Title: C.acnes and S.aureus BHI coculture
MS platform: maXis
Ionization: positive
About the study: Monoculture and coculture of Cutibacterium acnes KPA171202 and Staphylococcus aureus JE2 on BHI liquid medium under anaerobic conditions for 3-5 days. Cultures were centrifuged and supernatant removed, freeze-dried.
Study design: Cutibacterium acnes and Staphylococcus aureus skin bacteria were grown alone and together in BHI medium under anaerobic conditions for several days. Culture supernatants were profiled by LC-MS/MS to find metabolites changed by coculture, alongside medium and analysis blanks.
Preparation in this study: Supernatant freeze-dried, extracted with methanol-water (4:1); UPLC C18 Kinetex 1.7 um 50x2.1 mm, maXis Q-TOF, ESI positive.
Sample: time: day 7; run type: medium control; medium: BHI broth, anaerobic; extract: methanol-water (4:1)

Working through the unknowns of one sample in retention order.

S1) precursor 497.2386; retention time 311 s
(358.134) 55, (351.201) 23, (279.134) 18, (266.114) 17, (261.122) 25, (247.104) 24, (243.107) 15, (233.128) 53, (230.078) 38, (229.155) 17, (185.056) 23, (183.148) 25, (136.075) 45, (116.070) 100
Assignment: By mass alone: 136.075 C8H10NO+, 116.070 C5H10NO2+. Commonly read as 136.075 (tyrosine immonium), though other structures fit.

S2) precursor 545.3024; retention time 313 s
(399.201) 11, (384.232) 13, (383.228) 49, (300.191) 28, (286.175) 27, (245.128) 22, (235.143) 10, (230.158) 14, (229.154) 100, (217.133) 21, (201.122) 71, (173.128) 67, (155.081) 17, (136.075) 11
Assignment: By mass alone: 173.128 C8H17N2O2+, 155.081 C7H11N2O2+, 136.075 C8H10NO+.

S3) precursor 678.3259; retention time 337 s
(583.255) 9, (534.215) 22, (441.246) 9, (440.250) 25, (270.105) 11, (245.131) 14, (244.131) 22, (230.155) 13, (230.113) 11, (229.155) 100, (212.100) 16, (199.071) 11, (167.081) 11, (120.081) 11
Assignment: By mass alone: 167.081 C8H11N2O2+, 120.081 C8H10N+.

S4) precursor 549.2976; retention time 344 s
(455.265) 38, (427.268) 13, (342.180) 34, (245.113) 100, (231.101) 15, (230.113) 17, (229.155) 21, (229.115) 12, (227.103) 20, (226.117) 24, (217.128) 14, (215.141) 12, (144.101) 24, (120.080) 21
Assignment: By mass alone: 144.101 C7H14NO2+, 120.080 C8H10N+. Commonly read as 120.080 (phenylalanine immonium), though other structures fit.

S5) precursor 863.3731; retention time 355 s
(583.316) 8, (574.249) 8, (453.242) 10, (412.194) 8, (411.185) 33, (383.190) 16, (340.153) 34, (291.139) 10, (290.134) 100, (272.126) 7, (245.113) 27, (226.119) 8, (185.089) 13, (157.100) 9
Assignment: Best ion formula, uncertain: C38H55N8O15+. Estimated probability 0.59.
Peak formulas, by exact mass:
  157.100 C12H13+
  245.113 C11H13N6O+
  272.126 C16H18NO3+

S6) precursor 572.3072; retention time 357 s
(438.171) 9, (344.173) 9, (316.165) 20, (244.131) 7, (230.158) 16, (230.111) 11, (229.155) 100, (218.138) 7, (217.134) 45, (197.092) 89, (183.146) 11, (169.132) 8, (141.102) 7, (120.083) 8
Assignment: Likely formula C29H41N5O7 ([M+H]+, ion C29H42N5O7+).

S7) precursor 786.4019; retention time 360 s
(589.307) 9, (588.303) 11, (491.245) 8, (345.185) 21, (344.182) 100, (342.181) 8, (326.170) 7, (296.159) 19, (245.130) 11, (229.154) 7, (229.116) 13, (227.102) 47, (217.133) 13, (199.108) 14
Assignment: Likely formula C38H55N7O11 ([M+H]+, ion C38H56N7O11+). Estimated probability 0.78.
Peak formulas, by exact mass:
  217.133 C13H17N2O+
  227.102 C10H15N2O4+
  229.116 C8H15N5O3+•
  229.154 C11H21N2O3+
  588.303 C34H42N3O6+ (loss of C4H14N4O5)

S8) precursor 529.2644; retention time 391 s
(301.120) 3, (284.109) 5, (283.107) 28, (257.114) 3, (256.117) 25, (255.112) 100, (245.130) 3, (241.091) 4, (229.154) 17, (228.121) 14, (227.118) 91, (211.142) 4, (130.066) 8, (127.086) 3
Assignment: Best ion formula, uncertain: C27H37N4O7+. This ion alone may not settle the call. Estimated probability 0.89.
Peak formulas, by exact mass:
  211.142 C11H19N2O2+
  229.154 C11H21N2O3+
  255.112 C15H15N2O2+
  283.107 C16H15N2O3+

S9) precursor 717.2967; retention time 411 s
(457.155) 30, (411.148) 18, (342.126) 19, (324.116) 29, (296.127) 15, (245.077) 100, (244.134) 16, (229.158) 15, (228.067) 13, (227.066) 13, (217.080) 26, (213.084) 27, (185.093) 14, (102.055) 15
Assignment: Likely formula C29H44N6O15 ([M+H]+, ion C29H45N6O15+). Estimated probability 0.78.
Peak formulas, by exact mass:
  102.055 C4H8NO2+
  185.093 C11H11N3+•
  217.080 C8H13N2O5+
  229.158 C16H21O+
  245.077 C10H9N6O2+
  296.127 C18H18NO3+
  342.126 C26H16N+

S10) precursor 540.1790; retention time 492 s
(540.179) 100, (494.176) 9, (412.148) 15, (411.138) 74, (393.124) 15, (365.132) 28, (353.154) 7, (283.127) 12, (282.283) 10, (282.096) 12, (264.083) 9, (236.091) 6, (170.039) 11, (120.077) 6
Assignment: Best ion formula, uncertain: C21H31N3NaO12+. This ion alone may not settle the call. Estimated probability 0.64.
Peak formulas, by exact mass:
  120.077 C6H11NNa+
  236.091 C12H14NO4+
  264.083 C11H15NNaO5+
  282.096 C13H16NO6+
  283.127 C13H19N2O5+
  353.154 C13H25N2O9+ (loss of C8H6NNaO3)
  365.132 C17H21N2O7+ (loss of C4H10NNaO5)
  393.124 C16H22N2NaO8+ (loss of C5H9NO4)
  411.138 C18H23N2O9+ (loss of C3H8NNaO3)
  540.179 precursor

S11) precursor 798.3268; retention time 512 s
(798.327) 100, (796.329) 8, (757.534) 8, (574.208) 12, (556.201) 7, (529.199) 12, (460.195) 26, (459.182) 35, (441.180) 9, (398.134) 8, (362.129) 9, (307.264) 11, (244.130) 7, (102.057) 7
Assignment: Likely formula C35H49N7O13 ([M+Na]+, ion C35H49N7NaO13+). Class: Polypeptides. This ion alone may not settle the call. Estimated probability 0.90.

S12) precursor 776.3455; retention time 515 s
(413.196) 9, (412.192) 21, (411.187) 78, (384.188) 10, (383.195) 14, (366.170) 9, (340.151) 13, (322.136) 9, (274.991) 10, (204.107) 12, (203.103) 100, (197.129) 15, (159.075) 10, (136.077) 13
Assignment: Likely formula C35H49N7O13 ([M+H]+, ion C35H50N7O13+). Class: Polypeptides. This scan alone may not settle the call. Estimated probability 0.88.
Peak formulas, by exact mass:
  159.075 C6H11N2O3+
  197.129 C10H17N2O2+
  203.103 C9H11N6+
  274.991 C8H5NO10+•

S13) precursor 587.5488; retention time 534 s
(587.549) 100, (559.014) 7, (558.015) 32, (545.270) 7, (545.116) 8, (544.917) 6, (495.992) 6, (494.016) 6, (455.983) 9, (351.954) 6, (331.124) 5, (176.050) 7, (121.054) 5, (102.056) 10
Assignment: Composition C36H72N2NaO2+; not identified further. This ion alone may not settle the call.

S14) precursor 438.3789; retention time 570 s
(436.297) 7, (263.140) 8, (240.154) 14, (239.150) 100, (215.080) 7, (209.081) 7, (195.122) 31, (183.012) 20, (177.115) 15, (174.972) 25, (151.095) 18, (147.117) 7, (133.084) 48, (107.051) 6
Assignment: Composition C23H52NO6+; not identified further. This scan alone may not settle the call.

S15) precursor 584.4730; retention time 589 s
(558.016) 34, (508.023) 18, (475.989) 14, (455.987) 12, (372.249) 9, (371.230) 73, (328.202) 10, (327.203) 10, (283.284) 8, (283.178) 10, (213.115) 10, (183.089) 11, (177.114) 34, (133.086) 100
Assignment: Best ion formula, uncertain: C30H66NO9+.

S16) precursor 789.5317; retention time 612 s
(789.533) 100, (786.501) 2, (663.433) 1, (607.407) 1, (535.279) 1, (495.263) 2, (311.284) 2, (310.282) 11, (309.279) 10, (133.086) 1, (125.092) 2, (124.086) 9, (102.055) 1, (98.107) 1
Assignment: By mass alone: 124.086 C6H10N3+, 102.055 C4H8NO2+.

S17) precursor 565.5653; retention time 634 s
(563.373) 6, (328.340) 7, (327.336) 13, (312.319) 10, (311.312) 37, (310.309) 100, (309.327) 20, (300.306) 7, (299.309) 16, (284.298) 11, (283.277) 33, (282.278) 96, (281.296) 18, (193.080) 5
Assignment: [M+H]+ of C36H72N2O2; probably N-[2-(hexadecanoylamino)ethyl]octadecanamide, CCCCCCCCCCCCCCCCCC(=O)NCCNC(=O)CCCCCCCCCCCCCCC or a near isomer. Class: Fatty Acyls. This scan alone may not settle the call. Estimated probability 0.73.
Peak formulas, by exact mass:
  282.278 C18H36NO+
  310.309 C20H40NO+
  327.336 C20H43N2O+
Possible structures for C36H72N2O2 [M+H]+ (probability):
  N-[2-(hexadecanoylamino)ethyl]octadecanamide, CCCCCCCCCCCCCCCCCC(=O)NCCNC(=O)CCCCCCCCCCCCCCC, p=73%
  other, p=27%

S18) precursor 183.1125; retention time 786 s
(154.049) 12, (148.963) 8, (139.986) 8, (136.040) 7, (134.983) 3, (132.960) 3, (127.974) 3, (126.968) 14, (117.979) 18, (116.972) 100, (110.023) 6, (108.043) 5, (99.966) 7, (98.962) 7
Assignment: By mass alone: 110.023 C5H4NO2+.

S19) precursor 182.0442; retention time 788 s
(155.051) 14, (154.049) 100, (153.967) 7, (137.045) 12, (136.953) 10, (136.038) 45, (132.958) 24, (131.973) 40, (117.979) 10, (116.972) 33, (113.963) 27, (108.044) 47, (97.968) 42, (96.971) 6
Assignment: Likely formula C8H7NO4 ([M+H]+, ion C8H8NO4+). Much of the strong signal is not assigned to this ion.
